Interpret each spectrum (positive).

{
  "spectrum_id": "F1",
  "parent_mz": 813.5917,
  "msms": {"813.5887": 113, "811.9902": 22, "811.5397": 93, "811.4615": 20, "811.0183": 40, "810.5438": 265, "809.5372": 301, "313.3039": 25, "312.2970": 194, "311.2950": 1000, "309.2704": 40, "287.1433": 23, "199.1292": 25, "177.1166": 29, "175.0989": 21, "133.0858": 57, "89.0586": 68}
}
[M+H]+ of C42H84O14; a weak lead is CCCCCCCCCCCCCCCCCC(=O)OCCOCCOCCOCCOCCOCCOCCOCCOCCOCCOCCOCCO or something close to it. Likely class: Fatty Acyls. A better scan would help confirm this. Estimated probability 0.61. tR 7.8 min.
Possible structures for C42H84O14 [M+H]+ (probability): CCCCCCCCCCCCCCCCCC(=O)OCCOCCOCCOCCOCCOCCOCCOCCOCCOCCOCCOCCO: 61% | none of these: 39%
Fragment ions: 813.5887: C42H85O14+ precursor | 311.2950: C20H39O2+ | 133.0858: C6H13O3+ | 89.0586: C4H9O2+

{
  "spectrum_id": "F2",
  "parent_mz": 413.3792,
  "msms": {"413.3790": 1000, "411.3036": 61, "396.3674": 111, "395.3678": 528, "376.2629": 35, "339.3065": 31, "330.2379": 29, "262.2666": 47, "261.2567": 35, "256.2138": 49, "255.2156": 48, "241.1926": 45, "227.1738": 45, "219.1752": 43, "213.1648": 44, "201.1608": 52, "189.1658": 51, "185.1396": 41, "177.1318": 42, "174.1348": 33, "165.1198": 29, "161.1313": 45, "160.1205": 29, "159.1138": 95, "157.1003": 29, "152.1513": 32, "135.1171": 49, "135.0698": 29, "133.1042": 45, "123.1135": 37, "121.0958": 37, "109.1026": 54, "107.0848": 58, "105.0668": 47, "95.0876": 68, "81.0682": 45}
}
Composition C29H49O+; not identified further. A better scan would help confirm this. Estimated probability 0.95. tR 7.7 min.
Fragment ions: 413.3790: C29H49O+ precursor | 395.3678: C29H47+ (H2O lost) | 261.2567: C19H33+ | 161.1313: C12H17+ | 157.1003: C12H13+ | 135.1171: C10H15+ | 107.0848: C8H11+

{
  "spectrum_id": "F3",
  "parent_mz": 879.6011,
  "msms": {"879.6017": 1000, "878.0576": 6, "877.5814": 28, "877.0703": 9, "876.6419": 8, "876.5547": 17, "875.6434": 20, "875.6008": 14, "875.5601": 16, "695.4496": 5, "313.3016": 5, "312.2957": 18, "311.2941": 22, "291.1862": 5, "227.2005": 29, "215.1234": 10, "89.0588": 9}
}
Ion formula probably C44H88NaO15+. Another ion of the same compound would help confirm this. tR 7.8 min.

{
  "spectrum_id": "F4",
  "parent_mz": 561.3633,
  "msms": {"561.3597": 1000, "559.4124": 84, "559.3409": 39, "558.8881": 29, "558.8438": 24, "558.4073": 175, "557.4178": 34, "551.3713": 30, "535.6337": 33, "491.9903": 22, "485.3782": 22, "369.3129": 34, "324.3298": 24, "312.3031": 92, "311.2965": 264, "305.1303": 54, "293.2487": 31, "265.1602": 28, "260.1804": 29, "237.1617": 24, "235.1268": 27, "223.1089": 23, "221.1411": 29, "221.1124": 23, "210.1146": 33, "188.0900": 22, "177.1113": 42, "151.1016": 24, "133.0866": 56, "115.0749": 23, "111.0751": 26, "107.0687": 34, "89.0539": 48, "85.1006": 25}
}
Small ions: 115.0749 C6H11O2+, 85.1006 C6H13+. No formula scored well. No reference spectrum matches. tR 7.7 min.

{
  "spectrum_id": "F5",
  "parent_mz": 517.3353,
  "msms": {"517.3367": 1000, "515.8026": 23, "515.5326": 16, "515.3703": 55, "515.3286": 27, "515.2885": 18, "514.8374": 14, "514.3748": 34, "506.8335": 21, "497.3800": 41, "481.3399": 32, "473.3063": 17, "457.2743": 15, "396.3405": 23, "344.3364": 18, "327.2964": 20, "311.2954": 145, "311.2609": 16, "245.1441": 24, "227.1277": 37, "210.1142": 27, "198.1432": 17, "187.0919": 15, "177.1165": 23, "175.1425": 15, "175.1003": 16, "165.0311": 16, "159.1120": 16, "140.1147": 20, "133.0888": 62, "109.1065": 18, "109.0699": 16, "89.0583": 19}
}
Ion formula probably C27H49O9+. A better scan would help confirm this. tR 7.7 min.

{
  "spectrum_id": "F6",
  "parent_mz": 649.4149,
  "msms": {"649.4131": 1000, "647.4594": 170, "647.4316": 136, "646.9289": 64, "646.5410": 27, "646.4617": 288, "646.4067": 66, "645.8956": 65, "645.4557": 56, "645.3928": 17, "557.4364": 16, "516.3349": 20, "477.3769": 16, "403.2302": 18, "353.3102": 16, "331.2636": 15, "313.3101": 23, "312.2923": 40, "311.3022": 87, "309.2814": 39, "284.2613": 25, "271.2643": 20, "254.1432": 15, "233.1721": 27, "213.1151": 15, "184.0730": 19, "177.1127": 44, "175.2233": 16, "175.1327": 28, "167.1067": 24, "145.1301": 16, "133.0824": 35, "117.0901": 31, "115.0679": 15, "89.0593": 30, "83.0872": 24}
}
Small ions: 167.1067 C10H15O2+, 89.0593 C4H9O2+. No formula scored well. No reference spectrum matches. tR 7.6 min.

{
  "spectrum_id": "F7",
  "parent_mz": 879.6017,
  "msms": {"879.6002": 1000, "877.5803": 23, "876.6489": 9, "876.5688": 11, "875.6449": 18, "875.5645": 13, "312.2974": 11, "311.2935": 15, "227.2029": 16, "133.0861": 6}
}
Ion formula probably C44H88NaO15+. Another ion of the same compound would help confirm this. tR 7.8 min.

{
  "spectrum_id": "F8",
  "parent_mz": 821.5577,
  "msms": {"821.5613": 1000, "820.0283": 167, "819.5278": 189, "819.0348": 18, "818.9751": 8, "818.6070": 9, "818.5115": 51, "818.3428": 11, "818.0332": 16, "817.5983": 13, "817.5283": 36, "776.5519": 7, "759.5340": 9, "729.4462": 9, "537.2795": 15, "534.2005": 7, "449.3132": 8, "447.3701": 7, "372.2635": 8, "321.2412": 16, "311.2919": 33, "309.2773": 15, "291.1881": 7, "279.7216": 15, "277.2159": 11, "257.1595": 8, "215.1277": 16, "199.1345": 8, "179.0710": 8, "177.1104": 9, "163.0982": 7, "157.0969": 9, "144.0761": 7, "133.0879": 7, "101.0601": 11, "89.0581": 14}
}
Small ions: 157.0969 C7H13N2O2+, 101.0601 C5H9O2+. No formula scored well. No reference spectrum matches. tR 7.6 min.

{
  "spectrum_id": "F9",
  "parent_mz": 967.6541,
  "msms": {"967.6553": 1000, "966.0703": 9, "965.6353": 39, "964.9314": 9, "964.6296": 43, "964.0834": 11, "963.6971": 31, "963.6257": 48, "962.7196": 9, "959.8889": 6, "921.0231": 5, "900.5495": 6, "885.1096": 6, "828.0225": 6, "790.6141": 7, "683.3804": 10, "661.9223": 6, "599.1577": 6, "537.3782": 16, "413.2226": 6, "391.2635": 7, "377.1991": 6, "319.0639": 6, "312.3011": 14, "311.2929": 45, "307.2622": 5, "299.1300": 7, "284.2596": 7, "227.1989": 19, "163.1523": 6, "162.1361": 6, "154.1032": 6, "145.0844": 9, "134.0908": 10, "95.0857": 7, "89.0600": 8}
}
Ion formula probably C48H96NaO17+. Another ion of the same compound would help confirm this. tR 7.8 min.

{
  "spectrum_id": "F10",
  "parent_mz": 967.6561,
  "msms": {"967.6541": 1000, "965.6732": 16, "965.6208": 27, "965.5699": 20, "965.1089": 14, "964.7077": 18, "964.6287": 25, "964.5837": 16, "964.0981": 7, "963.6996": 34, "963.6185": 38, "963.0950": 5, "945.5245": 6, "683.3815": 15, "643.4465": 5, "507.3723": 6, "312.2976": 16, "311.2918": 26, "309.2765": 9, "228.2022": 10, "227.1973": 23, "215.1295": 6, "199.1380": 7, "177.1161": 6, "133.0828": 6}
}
Ion formula probably C48H96NaO17+. Another ion of the same compound would help confirm this. tR 7.8 min.

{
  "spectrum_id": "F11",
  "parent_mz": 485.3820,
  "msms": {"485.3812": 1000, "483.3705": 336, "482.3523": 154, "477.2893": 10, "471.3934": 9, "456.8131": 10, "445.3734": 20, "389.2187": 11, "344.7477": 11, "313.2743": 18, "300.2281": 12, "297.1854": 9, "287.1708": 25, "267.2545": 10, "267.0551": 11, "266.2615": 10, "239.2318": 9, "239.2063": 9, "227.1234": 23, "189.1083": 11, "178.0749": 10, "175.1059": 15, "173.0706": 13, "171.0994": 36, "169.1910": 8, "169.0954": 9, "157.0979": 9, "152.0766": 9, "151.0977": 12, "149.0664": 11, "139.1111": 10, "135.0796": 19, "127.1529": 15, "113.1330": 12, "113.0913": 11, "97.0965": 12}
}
Ion formula probably C26H54NaO6+. A better scan would help confirm this. tR 7.6 min.

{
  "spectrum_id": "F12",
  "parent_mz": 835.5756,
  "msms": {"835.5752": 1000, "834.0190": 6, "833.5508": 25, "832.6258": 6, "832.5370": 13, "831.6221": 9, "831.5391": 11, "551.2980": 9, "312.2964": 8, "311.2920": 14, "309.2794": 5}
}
Composition C42H84NaO14+; not identified further. Another ion of the same compound would help confirm this. tR 7.8 min.

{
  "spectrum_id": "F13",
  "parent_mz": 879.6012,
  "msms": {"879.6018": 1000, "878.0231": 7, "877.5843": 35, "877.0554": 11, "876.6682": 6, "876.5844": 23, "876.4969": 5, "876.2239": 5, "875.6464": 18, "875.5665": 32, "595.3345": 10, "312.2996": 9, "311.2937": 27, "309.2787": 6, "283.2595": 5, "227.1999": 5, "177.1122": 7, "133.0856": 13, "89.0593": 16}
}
Ion formula probably C44H88NaO15+. Another ion of the same compound would help confirm this. tR 7.8 min.

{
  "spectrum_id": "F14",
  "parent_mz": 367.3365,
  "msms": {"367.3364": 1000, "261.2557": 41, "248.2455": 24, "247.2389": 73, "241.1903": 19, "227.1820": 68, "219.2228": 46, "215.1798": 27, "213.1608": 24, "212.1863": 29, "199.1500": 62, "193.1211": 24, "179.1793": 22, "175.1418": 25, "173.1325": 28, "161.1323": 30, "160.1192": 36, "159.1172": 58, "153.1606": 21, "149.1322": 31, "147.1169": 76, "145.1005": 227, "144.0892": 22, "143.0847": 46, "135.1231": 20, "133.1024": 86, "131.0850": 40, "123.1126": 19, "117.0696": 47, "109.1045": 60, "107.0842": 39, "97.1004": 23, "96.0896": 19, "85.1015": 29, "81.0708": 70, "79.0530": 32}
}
Composition C27H43+; not identified further. tR 7.8 min.

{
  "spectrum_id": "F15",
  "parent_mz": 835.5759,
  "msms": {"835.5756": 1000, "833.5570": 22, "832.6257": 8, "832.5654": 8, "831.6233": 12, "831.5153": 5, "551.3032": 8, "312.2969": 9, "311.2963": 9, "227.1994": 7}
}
Ion formula probably C42H84NaO14+. Another ion of the same compound would help confirm this. tR 7.8 min.
